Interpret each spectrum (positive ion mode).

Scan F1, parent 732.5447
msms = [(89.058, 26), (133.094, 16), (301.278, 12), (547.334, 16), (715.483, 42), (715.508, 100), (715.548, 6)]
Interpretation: Tentative composition C36H78NO13+. This scan alone may not settle the call. Eluted at 1941 s.

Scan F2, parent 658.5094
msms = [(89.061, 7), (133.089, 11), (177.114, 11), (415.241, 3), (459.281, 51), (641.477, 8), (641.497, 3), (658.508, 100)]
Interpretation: Tentative composition C33H72NO11+. Confidence 0.71. Eluted at 1985 s.
Annotated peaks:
m/z 177.114 C8H17O4+
m/z 459.281 C20H43O11+
m/z 658.508 precursor

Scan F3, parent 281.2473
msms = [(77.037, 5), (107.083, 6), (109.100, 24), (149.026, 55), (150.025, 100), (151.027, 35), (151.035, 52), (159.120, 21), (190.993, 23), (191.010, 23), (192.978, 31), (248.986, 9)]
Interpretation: Tentative composition C18H33O2+. The call may need more than this one scan. Much of the strong signal is not assigned to this ion. Eluted at 1943 s.

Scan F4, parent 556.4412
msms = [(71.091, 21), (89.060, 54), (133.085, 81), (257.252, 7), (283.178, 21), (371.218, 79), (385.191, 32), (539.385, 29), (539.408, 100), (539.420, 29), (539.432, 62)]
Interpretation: The ion is C28H62NO9+. Eluted at 1951 s.

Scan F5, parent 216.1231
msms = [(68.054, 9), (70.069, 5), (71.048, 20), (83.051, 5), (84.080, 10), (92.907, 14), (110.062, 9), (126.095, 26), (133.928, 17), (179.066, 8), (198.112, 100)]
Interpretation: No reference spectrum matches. Tentative formulas, best first: C10H18NO4+ 0.85. Top candidate: [M+H]+ of C10H17NO4. If C10H18NO4+: fragment formulas: 198.112 C10H16NO3+, 71.048 C4H7O+. Mass differences fit H2O to 198.112. Eluted at 1945 s.

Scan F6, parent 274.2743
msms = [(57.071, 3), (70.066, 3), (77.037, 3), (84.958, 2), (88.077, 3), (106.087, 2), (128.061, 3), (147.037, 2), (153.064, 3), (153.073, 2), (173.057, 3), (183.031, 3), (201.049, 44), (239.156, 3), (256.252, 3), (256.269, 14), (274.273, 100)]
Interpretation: Tentative composition C16H36NO2+. Eluted at 1953 s.

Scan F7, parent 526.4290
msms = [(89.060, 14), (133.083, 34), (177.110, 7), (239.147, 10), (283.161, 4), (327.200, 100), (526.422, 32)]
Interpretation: Likely formula C27H56O8 ([M+NH4]+, ion C27H60NO8+). Likely class: Organooxygen compounds. Confidence 0.89. Eluted at 1993 s.
Annotated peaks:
m/z 327.200 C14H31O8+

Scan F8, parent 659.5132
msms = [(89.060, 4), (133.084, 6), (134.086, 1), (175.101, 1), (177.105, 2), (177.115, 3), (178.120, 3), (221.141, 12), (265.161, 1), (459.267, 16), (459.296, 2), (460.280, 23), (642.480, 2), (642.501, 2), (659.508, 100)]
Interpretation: Tentative composition C33H72NO11+. The selected precursor is its M+1 isotope peak. Eluted at 1984 s.

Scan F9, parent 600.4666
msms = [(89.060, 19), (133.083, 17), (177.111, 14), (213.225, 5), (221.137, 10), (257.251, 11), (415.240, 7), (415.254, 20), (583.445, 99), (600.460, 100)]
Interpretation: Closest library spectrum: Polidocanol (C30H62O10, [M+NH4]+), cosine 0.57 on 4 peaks; too weak to name it. No confident formula. Mass differences fit NH3 to 583.445. Low-mass fragments fit 89.060 C4H9O2+. Often a marker: 89.060 (polyethylene glycol unit); isomers are possible. Eluted at 1948 s.

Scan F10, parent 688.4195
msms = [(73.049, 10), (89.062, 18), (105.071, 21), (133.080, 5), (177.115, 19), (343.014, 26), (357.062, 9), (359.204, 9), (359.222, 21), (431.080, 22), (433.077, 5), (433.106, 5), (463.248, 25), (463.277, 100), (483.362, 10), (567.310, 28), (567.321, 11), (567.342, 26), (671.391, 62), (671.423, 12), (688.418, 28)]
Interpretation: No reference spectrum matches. No confident formula. Low-mass fragments fit 105.071 C8H9+. Eluted at 1958 s.

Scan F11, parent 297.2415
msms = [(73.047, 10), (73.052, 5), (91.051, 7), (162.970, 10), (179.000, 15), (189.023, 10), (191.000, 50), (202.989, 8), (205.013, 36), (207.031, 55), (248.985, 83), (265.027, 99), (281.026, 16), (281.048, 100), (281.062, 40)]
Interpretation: Tentative composition C18H33O3+. The call may need more than this one scan. Much of the strong signal is not assigned to this ion. Eluted at 1951 s.

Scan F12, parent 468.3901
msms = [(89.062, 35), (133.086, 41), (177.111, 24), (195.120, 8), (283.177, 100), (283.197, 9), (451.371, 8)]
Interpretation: Likely formula C24H50O7 ([M+NH4]+, ion C24H54NO7+). Likely class: Organooxygen compounds. This scan alone may not settle the call. Confidence 0.91. Eluted at 1936 s.
Annotated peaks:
m/z 283.177 C12H27O7+
Chance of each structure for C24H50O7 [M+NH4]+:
Hexaethylene glycol monododecyl ether, CCCCCCCCCCCCOCCOCCOCCOCCOCCOCCO 41%
CCCCCCCCCCC(C)OCCOCCOCCOCCOCCOCCO (in silico) 4%
CCCCCCCC(CCCC)OCCOCCOCCOCCOCCOCCO 3%
something else 52%

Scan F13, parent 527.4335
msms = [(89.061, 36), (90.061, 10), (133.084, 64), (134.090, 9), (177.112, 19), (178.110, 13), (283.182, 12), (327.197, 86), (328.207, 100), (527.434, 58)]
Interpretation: Tentative composition C27H60NO8+. The selected precursor is its M+1 isotope peak. Eluted at 1992 s.

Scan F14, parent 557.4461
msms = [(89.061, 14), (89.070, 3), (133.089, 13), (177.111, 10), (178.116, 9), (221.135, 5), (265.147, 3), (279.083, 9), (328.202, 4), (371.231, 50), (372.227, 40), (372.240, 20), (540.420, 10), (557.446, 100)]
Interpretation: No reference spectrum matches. No confident formula. Mass differences fit NH3 to 540.420. Low-mass fragments fit 89.061 C4H9O2+. Often a marker: 89.061 (polyethylene glycol unit); isomers are possible. Eluted at 1933 s.

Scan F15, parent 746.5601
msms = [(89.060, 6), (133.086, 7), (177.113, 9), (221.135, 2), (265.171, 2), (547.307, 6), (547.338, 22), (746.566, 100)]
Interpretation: Tentative composition C37H80NO13+. This scan alone may not settle the call. Eluted at 1980 s.

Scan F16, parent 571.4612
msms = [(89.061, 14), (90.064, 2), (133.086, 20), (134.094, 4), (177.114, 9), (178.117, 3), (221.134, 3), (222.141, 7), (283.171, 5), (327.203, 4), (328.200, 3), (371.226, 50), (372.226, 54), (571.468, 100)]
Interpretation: The ion is C29H64NO9+. The selected precursor is its M+1 isotope peak. Confidence 0.91. Eluted at 1982 s.

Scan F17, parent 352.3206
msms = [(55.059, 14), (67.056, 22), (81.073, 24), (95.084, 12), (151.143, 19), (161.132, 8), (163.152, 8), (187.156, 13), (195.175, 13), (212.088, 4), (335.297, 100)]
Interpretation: Tentative composition C22H42NO2+. This scan alone may not settle the call. Confidence 0.84. Eluted at 1973 s.
Annotated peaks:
m/z 161.132 C12H17+
m/z 195.175 C13H23O+
m/z 335.297 C22H39O2+ loss of NH3

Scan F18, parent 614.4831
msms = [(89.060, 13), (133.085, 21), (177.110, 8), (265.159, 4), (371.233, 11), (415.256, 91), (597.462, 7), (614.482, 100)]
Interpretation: Likely formula C31H64O10 ([M+NH4]+, ion C31H68NO10+). Confidence 0.83. Eluted at 1987 s.
Annotated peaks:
m/z 89.060 C4H9O2+
m/z 133.085 C6H13O3+
m/z 265.159 C19H21O+
m/z 415.256 C18H39O10+
m/z 597.462 C31H65O10+ loss of NH3
m/z 614.482 precursor
Chance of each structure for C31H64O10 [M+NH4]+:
CCCCCCCCCCCCCOCCOCCOCCOCCOCCOCCOCCOCCOCCO 5%
CCCCCCCC(CCCCC)OCCOCCOCCOCCOCCOCCOCCOCCOCCO 5%
CCCCCCCCCCCC(C)OCCOCCOCCOCCOCCOCCOCCOCCOCCO (in silico) 3%
something else 87%

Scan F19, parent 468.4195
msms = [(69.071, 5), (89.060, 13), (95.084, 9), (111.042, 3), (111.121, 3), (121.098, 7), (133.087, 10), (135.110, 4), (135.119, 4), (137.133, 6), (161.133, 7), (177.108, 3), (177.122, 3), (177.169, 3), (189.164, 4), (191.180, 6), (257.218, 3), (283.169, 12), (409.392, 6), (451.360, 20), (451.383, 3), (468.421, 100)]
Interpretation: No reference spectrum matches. No confident formula. Low-mass fragments fit 161.133 C12H17+, 137.133 C10H17+, 133.087 C6H13O3+, 89.060 C4H9O2+. Often a marker: 133.087 (polyethylene glycol unit), 89.060 (polyethylene glycol unit); isomers are possible. Eluted at 1964 s.

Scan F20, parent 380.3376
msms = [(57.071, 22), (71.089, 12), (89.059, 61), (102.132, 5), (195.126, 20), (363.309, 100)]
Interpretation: Likely 3,6,9,12-Tetraoxatetracosan-1-ol, CCCCCCCCCCCCOCCOCCOCCOCCO or a close isomer (C20H42O5, [M+NH4]+). Confidence 0.76. Eluted at 1957 s.
Annotated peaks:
m/z 57.071 C4H9+
m/z 363.309 C20H43O5+ loss of NH3
Chance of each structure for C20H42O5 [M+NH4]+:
3,6,9,12-Tetraoxatetracosan-1-ol, CCCCCCCCCCCCOCCOCCOCCOCCO 76%
something else 24%

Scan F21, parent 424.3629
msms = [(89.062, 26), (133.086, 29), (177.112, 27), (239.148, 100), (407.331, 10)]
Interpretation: Likely Laureth-5, CCCCCCCCCCCCOCCOCCOCCOCCOCCO or a close isomer (C22H46O6, [M+NH4]+). Likely class: Organooxygen compounds. Confidence 0.75. Eluted at 1932 s.
Annotated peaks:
m/z 239.148 C10H23O6+
Chance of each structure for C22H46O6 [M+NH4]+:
Laureth-5, CCCCCCCCCCCCOCCOCCOCCOCCOCCO 47%
CCCCCCCCCCC(C)OCCOCCOCCOCCOCCO 17%
CCCCCCCCCC(CC)OCCOCCOCCOCCOCCO 9%
CCCCCCCC(CCCC)OCCOCCOCCOCCOCCO 4%
something else 23%

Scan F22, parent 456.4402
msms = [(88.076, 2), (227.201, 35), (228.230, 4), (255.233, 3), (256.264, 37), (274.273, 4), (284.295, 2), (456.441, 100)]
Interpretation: Tentative composition C28H58NO3+. Confidence 0.83. Eluted at 1992 s.
Annotated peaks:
m/z 88.076 C4H10NO+
m/z 227.201 C14H27O2+
m/z 255.233 C16H31O2+
m/z 256.264 C16H34NO+
m/z 274.273 C16H36NO2+
m/z 284.295 C18H38NO+
m/z 456.441 precursor

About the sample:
Source given for the study: vinegar
MS platform: Agilent 5977B,  TripleTOF5600
Material: commercial vinegar
Dataset: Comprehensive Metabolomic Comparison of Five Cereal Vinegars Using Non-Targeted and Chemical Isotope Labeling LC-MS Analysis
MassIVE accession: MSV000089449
